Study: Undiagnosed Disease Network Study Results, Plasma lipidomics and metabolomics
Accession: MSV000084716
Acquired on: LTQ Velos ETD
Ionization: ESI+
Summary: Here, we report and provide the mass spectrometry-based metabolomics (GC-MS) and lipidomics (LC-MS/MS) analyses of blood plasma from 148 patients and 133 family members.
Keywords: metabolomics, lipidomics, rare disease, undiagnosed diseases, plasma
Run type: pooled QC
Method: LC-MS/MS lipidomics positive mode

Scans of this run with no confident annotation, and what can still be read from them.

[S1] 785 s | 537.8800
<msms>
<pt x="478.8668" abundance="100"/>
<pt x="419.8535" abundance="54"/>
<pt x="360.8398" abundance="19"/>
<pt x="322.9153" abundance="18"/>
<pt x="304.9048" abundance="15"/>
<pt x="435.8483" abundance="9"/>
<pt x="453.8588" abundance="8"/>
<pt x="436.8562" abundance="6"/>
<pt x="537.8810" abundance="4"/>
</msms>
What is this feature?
Reads as inorganic or metal-containing ion. (p = 0.80)

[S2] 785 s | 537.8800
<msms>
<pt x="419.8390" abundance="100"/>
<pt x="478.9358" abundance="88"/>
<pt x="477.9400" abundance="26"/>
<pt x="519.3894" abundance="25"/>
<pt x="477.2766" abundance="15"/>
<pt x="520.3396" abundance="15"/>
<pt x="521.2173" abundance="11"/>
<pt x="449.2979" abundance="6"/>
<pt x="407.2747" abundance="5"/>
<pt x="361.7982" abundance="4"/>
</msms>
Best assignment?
Reads as inorganic or metal-containing ion. (p = 0.80)

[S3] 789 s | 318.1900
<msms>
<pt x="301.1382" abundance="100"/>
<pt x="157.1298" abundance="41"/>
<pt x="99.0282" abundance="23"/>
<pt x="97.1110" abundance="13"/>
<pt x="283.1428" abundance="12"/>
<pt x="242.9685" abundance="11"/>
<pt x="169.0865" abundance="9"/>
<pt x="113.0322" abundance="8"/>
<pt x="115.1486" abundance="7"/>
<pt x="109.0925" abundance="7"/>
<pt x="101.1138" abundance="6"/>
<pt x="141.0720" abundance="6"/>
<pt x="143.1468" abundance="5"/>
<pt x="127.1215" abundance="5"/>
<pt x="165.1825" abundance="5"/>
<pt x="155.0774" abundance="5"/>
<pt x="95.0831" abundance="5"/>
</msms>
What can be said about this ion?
The ion is C15H28NO6+. A better scan would help confirm this. Much of the strong signal is not assigned to this ion.
